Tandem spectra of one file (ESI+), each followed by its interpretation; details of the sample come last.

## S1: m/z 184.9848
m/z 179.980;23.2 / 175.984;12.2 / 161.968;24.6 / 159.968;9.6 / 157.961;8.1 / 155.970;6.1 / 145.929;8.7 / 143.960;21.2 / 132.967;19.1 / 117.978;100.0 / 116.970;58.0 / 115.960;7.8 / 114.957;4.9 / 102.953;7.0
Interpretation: Reads as inorganic or metal-containing ion. RT = 12.7 min

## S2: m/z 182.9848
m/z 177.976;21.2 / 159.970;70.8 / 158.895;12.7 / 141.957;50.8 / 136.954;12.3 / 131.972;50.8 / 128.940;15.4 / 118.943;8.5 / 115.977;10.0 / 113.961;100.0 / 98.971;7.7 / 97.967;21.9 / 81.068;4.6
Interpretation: Reads as inorganic or metal-containing ion. RT = 12.9 min

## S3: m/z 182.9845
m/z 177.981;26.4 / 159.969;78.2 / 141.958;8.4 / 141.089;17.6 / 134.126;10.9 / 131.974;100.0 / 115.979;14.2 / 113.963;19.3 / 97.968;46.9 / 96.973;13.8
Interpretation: Reads as inorganic or metal-containing ion. RT = 12.8 min

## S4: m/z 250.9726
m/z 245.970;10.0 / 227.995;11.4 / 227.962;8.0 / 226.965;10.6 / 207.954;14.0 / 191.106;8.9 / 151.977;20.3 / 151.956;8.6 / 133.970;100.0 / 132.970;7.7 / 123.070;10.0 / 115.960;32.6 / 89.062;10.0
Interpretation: Reads as inorganic or metal-containing ion. RT = 11.3 min

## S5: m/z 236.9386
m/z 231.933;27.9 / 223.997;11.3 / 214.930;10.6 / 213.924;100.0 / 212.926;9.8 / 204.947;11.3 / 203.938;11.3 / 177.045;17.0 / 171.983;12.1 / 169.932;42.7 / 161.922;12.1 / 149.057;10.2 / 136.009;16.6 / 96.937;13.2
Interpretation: Reads as inorganic or metal-containing ion. RT = 11.1 min

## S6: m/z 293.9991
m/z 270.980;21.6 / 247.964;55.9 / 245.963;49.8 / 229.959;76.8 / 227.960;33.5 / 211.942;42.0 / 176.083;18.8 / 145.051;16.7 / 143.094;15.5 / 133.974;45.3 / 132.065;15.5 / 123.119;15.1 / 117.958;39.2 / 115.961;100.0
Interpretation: Reads as inorganic or metal-containing ion. RT = 12.7 min

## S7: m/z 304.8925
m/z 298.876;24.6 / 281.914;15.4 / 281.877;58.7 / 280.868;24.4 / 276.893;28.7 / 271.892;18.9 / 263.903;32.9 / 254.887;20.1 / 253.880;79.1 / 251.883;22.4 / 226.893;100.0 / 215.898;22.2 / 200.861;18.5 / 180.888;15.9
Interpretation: Reads as inorganic or metal-containing ion. RT = 11.0 min

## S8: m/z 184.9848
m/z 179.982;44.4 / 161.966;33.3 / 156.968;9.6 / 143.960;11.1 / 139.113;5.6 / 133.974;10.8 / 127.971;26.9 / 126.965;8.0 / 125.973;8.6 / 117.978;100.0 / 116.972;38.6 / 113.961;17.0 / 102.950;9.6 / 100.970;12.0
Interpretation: Reads as inorganic or metal-containing ion. RT = 12.7 min

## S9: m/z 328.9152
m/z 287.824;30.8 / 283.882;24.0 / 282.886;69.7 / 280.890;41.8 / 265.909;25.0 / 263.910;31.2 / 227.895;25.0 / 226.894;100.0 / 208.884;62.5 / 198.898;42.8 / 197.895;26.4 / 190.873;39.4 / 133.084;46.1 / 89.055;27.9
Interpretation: Reads as inorganic or metal-containing ion. RT = 11.0 min

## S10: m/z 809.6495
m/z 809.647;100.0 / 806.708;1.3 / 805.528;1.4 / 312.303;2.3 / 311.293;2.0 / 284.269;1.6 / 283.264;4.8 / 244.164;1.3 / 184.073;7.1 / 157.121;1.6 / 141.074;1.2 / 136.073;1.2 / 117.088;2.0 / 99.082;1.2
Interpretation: Not annotated. RT = 11.9 min

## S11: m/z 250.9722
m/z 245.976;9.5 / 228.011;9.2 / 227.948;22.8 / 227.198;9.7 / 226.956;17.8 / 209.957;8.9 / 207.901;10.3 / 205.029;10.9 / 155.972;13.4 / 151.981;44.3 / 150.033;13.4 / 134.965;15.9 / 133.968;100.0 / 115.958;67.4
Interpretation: Reads as inorganic or metal-containing ion. RT = 11.3 min

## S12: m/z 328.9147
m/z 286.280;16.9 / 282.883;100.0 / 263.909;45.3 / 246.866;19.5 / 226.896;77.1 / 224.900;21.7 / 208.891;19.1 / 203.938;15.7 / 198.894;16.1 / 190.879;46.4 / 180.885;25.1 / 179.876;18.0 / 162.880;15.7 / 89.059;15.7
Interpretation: Reads as inorganic or metal-containing ion. RT = 11.1 min

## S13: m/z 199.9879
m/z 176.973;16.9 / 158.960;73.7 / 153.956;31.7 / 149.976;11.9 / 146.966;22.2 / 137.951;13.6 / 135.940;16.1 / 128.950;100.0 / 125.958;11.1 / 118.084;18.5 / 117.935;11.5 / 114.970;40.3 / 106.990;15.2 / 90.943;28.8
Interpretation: Reads as inorganic or metal-containing ion. RT = 11.3 min

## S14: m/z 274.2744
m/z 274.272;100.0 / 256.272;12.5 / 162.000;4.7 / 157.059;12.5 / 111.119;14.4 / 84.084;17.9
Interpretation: Composition C16H36NO2+; not identified further. A better scan would help confirm this. RT = 11.5 min

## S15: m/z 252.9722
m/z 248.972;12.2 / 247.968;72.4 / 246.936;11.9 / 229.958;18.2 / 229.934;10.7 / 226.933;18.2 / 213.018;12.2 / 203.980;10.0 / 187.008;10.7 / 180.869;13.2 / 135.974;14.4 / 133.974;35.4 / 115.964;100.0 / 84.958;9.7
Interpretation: Reads as inorganic or metal-containing ion. RT = 12.7 min

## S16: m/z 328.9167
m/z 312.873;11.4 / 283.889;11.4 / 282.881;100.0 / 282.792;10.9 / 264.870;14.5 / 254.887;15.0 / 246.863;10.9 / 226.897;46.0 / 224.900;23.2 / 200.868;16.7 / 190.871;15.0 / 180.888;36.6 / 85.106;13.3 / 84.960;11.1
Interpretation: Reads as inorganic or metal-containing ion. RT = 12.9 min

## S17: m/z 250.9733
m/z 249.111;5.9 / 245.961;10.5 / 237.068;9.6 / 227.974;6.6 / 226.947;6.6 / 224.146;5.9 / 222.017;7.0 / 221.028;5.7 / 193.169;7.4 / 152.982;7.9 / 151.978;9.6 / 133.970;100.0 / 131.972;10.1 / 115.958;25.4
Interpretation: Reads as inorganic or metal-containing ion. RT = 11.4 min

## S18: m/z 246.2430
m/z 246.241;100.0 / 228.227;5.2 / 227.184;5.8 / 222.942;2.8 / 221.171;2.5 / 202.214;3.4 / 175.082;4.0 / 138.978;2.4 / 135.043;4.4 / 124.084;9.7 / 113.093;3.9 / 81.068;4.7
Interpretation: Best ion formula, uncertain: C14H32NO2+. A better scan would help confirm this. RT = 11.5 min

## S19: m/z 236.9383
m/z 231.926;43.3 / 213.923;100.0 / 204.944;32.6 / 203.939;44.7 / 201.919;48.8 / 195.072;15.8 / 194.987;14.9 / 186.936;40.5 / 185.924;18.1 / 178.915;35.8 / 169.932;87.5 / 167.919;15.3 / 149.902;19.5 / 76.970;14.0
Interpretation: Reads as inorganic or metal-containing ion. RT = 11.1 min

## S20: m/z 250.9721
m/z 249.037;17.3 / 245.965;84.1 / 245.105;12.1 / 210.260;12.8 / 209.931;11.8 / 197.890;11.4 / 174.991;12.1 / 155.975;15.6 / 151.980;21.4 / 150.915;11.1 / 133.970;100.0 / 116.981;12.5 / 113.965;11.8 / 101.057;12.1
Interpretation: Reads as inorganic or metal-containing ion. RT = 11.3 min

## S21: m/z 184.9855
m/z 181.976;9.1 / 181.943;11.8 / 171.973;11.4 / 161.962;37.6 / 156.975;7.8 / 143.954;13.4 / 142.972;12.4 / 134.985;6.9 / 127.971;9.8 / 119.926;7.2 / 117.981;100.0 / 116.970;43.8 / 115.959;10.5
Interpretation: Reads as inorganic or metal-containing ion. RT = 12.8 min

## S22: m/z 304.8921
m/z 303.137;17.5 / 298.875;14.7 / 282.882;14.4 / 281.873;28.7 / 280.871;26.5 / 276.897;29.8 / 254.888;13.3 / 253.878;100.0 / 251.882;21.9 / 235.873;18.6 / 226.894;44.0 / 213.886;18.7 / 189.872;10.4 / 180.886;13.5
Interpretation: Reads as inorganic or metal-containing ion. RT = 11.1 min

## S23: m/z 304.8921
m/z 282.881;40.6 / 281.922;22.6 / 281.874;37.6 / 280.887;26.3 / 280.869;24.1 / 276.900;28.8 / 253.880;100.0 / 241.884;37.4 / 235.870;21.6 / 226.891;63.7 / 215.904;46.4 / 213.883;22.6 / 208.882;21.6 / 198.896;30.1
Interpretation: Reads as inorganic or metal-containing ion. RT = 11.0 min

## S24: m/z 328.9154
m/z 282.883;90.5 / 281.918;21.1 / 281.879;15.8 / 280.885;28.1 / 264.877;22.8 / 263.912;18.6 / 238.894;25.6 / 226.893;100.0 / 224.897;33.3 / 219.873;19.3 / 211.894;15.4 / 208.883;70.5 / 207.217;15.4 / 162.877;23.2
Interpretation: Reads as inorganic or metal-containing ion. RT = 11.1 min

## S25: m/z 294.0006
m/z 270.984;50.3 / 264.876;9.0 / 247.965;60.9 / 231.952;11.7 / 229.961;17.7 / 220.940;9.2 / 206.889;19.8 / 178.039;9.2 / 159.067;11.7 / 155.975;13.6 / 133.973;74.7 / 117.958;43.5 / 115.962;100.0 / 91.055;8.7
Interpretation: Reads as inorganic or metal-containing ion. RT = 12.6 min

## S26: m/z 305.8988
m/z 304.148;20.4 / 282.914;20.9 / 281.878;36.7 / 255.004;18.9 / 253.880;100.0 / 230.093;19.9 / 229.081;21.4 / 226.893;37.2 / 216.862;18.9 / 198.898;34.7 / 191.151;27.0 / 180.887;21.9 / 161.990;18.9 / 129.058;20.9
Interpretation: Reads as inorganic or metal-containing ion. RT = 12.8 min

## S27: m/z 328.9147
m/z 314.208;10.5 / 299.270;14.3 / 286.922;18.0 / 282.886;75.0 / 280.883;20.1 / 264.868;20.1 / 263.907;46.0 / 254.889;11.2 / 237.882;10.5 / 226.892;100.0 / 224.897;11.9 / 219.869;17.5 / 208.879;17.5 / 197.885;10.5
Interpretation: Reads as inorganic or metal-containing ion. RT = 11.1 min

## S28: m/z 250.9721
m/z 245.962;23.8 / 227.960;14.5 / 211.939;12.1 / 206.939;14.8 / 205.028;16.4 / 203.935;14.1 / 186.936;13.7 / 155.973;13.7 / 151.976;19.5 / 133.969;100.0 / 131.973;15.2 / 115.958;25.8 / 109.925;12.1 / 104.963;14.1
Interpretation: Reads as inorganic or metal-containing ion. RT = 11.3 min

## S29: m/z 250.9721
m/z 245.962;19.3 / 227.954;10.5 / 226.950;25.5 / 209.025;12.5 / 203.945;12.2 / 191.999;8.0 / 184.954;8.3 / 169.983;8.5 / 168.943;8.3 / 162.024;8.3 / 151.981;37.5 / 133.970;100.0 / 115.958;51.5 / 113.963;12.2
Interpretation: Reads as inorganic or metal-containing ion. RT = 11.2 min

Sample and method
Organism or sample type: Homo sapiens
Mass spectrometer: maXis
Sample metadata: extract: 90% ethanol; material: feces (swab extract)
Project: AMG 500 09202016
Tags: Fecal, American Gut, Vegetarian, Carnivore
Repository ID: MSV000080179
